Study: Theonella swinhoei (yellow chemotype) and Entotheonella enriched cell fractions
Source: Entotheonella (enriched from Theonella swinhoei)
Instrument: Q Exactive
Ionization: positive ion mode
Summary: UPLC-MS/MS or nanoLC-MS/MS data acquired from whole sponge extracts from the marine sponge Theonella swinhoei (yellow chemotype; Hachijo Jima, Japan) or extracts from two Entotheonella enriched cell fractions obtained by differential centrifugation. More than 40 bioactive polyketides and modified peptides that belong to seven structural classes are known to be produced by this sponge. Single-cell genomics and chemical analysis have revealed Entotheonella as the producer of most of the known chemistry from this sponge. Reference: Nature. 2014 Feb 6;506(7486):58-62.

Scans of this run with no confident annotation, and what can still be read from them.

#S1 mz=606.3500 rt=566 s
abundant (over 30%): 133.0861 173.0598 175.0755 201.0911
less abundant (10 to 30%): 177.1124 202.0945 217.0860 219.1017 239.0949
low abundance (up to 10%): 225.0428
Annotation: Formula: undetermined. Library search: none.

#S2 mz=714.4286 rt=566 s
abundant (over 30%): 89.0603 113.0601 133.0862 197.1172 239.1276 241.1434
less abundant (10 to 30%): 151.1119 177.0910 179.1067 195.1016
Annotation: Small ions: 113.0601 C6H9O2+, 89.0603 C4H9O2+. Possible markers: 89.0603 (polyethylene glycol unit). Formula: undetermined. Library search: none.

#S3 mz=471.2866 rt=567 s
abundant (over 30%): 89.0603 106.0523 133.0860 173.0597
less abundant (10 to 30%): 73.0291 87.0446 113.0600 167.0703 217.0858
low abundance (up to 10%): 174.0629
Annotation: Small ions: 113.0600 C6H9O2+, 89.0603 C4H9O2+, 87.0446 C4H7O2+, 73.0291 C3H5O2+. Possible markers: 89.0603 (polyethylene glycol unit). Formula: undetermined. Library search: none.

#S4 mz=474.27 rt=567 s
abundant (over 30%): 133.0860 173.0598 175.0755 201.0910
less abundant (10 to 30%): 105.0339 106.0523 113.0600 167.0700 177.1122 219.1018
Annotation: Small ions: 113.0600 C6H9O2+. Formula: undetermined. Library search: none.

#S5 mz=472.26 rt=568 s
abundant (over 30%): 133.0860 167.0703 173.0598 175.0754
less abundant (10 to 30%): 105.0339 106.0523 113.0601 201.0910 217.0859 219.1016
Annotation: Small ions: 113.0601 C6H9O2+. Formula: undetermined. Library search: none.

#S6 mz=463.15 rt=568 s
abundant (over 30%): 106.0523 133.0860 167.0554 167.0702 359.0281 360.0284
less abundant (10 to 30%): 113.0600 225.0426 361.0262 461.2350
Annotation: Reads as siloxane background ion. Confidence 0.95.

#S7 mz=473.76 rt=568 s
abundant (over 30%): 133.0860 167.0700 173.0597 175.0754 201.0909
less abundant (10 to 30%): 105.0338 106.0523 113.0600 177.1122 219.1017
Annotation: Small ions: 113.0600 C6H9O2+. Formula: undetermined. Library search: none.

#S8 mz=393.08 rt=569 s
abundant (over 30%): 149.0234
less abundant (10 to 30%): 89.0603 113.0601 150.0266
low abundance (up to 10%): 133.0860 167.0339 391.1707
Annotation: Small ions: 113.0601 C6H9O2+, 89.0603 C4H9O2+. Formula: undetermined. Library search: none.

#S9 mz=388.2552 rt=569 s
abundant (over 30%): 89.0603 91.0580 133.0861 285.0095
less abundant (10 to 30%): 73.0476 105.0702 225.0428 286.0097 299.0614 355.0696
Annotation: Small ions: 105.0702 C8H9+, 89.0603 C4H9O2+. Possible markers: 89.0603 (polyethylene glycol unit). Formula: undetermined. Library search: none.

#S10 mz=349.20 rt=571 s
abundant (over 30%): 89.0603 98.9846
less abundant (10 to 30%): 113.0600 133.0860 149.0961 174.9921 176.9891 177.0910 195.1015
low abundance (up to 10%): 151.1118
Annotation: Small ions: 113.0600 C6H9O2+, 89.0603 C4H9O2+. Possible markers: 89.0603 (polyethylene glycol unit). Formula: undetermined. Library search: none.

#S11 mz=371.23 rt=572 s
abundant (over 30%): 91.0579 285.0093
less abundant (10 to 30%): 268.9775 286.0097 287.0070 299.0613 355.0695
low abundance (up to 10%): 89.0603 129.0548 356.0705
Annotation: Reads as siloxane background ion. Confidence 0.95.

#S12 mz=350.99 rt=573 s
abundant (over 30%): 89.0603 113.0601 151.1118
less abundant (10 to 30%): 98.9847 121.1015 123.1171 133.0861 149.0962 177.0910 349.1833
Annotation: Small ions: 123.1171 C9H15+, 121.1015 C9H13+, 113.0601 C6H9O2+, 89.0603 C4H9O2+. Possible markers: 89.0603 (polyethylene glycol unit). Formula: undetermined. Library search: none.

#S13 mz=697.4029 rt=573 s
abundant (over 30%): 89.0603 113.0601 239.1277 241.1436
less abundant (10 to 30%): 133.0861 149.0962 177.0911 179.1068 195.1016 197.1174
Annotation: Small ions: 113.0601 C6H9O2+, 89.0603 C4H9O2+. Possible markers: 89.0603 (polyethylene glycol unit). Formula: undetermined. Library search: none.

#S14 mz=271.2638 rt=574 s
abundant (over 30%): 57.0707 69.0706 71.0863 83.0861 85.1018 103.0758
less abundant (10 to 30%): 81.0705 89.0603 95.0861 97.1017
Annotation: Small ions: 103.0758 C5H11O2+, 97.1017 C7H13+, 89.0603 C4H9O2+, 85.1018 C6H13+, 83.0861 C6H11+, 71.0863 C5H11+, 69.0706 C5H9+. Possible markers: 89.0603 (polyethylene glycol unit). Formula: undetermined. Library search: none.

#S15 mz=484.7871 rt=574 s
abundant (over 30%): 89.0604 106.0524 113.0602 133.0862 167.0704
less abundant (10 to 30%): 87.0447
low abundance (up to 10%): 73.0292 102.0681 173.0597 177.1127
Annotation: Small ions: 113.0602 C6H9O2+, 89.0604 C4H9O2+, 87.0447 C4H7O2+, 73.0292 C3H5O2+. Possible markers: 89.0604 (polyethylene glycol unit). Formula: undetermined. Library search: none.

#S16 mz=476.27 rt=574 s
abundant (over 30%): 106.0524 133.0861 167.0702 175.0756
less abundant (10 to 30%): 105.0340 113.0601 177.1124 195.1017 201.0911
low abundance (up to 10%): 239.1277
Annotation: Small ions: 113.0601 C6H9O2+. Formula: undetermined. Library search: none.

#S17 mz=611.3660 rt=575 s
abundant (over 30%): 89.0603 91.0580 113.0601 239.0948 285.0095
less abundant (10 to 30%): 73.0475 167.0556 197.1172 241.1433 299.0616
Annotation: Small ions: 113.0601 C6H9O2+, 89.0603 C4H9O2+. Possible markers: 89.0603 (polyethylene glycol unit). Formula: undetermined. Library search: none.

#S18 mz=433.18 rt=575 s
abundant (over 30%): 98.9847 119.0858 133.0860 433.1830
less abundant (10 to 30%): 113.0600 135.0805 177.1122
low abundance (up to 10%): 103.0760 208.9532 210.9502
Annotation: Small ions: 119.0858 C9H11+, 113.0600 C6H9O2+, 103.0760 C5H11O2+. Formula: undetermined. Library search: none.

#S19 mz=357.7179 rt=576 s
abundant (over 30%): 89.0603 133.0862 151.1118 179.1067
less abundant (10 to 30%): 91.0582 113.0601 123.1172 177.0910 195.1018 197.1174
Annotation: Small ions: 123.1172 C9H15+, 113.0601 C6H9O2+, 89.0603 C4H9O2+. Possible markers: 89.0603 (polyethylene glycol unit). Formula: undetermined. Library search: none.

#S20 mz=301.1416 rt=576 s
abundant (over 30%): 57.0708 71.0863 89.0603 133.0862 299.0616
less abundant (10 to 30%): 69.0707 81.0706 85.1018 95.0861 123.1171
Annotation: Small ions: 123.1171 C9H15+, 95.0861 C7H11+, 89.0603 C4H9O2+, 85.1018 C6H13+, 81.0706 C6H9+, 71.0863 C5H11+, 69.0707 C5H9+. Possible markers: 89.0603 (polyethylene glycol unit). Formula: undetermined. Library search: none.

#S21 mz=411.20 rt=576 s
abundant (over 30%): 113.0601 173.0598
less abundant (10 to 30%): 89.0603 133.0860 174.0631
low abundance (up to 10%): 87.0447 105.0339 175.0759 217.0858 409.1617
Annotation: Small ions: 113.0601 C6H9O2+, 89.0603 C4H9O2+. Possible markers: 89.0603 (polyethylene glycol unit). Formula: undetermined. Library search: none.

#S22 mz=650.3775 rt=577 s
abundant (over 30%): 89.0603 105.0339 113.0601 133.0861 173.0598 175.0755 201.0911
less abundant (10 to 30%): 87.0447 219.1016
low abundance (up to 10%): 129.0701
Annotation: Small ions: 129.0701 C10H9+, 113.0601 C6H9O2+, 89.0603 C4H9O2+, 87.0447 C4H7O2+. Possible markers: 89.0603 (polyethylene glycol unit). Formula: undetermined. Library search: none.

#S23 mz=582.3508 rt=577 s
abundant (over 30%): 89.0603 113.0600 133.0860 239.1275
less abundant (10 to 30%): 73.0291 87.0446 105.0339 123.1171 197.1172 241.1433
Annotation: Small ions: 123.1171 C9H15+, 113.0600 C6H9O2+, 89.0603 C4H9O2+, 87.0446 C4H7O2+, 73.0291 C3H5O2+. Possible markers: 89.0603 (polyethylene glycol unit). Formula: undetermined. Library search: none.

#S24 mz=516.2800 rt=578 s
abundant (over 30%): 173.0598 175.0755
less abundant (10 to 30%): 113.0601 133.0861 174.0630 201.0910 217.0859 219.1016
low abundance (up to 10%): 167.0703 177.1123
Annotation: Small ions: 113.0601 C6H9O2+. Formula: undetermined. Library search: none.

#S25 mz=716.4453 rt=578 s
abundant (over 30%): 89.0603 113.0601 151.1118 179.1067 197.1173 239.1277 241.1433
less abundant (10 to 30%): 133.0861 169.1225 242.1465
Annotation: Small ions: 113.0601 C6H9O2+, 89.0603 C4H9O2+. Possible markers: 89.0603 (polyethylene glycol unit). Formula: undetermined. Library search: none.

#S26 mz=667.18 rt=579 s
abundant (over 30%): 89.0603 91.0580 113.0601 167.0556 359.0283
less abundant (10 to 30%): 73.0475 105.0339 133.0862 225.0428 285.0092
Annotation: Small ions: 113.0601 C6H9O2+, 89.0603 C4H9O2+. Possible markers: 89.0603 (polyethylene glycol unit). Formula: undetermined. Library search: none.

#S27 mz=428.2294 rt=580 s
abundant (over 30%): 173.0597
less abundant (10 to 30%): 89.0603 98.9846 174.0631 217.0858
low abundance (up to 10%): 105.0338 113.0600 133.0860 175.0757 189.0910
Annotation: Small ions: 89.0603 C4H9O2+. Formula: undetermined. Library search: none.

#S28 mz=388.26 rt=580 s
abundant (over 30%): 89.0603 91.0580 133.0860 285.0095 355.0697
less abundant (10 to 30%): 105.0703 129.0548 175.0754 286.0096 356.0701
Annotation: Small ions: 129.0548 C6H9O3+, 105.0703 C8H9+, 89.0603 C4H9O2+. Possible markers: 89.0603 (polyethylene glycol unit). Formula: undetermined. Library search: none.

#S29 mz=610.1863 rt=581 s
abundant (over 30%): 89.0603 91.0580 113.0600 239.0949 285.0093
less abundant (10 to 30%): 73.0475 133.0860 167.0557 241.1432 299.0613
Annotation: Small ions: 113.0600 C6H9O2+, 89.0603 C4H9O2+. Possible markers: 89.0603 (polyethylene glycol unit). Formula: undetermined. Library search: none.

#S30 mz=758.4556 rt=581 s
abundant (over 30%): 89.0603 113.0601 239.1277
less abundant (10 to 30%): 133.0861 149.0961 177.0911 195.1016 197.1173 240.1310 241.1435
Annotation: Small ions: 113.0601 C6H9O2+, 89.0603 C4H9O2+. Possible markers: 89.0603 (polyethylene glycol unit). Formula: undetermined. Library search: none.
